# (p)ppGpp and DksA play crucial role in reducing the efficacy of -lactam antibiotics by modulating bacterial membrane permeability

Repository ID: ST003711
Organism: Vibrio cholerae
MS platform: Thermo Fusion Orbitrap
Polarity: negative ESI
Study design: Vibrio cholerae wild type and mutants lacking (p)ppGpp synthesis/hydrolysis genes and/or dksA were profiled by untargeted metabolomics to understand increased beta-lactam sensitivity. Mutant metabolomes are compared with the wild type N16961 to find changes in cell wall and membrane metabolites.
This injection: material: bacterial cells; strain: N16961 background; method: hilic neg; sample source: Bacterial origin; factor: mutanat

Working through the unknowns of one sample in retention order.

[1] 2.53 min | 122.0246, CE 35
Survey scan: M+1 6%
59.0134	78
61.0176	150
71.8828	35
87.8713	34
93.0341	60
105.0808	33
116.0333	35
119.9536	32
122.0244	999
Tentative composition C6H4NO2-. A better scan would help confirm this.

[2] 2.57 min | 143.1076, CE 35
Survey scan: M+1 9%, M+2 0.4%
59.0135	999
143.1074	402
C8H15O2-; most likely C8H16O2 as [M-H]-. No structure assigned. Estimated probability 0.89.
Candidates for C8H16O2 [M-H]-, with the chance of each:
  25% Hexyl acetate, CCCCCCOC(C)=O
  75% something else

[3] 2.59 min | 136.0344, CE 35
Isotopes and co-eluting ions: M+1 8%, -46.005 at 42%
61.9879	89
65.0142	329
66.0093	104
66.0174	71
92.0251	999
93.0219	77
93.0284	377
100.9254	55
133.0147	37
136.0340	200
Composition C5H3N4O-; not identified further. Class: Imidazopyrimidines. The selected precursor is its M+1 isotope peak. Estimated probability 0.98.

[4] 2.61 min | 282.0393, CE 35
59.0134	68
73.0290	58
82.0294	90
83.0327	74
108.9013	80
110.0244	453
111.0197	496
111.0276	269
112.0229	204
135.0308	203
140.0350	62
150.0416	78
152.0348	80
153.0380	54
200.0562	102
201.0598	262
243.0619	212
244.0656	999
Unknown.

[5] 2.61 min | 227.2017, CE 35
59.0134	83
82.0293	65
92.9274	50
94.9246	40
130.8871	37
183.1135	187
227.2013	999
C14H27O2-; most likely C14H28O2 as [M-H]-. No structure assigned. The spectrum may be mixed.

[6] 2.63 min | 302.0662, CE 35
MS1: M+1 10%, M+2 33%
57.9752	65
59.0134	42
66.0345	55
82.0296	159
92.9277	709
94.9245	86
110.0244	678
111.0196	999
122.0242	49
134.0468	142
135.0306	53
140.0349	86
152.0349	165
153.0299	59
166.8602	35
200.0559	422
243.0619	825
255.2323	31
C10H13ClN5O4-; most likely C10H13N5O4 as [M+Cl]-. No structure assigned. This ion alone may not settle the call. Estimated probability 0.88.

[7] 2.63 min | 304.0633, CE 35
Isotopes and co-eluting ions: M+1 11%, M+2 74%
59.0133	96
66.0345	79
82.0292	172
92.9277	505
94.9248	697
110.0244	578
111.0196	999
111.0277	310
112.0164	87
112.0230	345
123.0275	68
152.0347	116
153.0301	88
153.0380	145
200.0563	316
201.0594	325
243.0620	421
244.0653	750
Reads as inorganic or metal-containing ion. A better scan would help confirm this. Estimated probability 0.78.

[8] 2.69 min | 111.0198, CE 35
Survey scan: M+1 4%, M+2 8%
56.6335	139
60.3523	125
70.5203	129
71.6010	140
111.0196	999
Composition C4H3N2O2-; not identified further. A better scan would help confirm this.
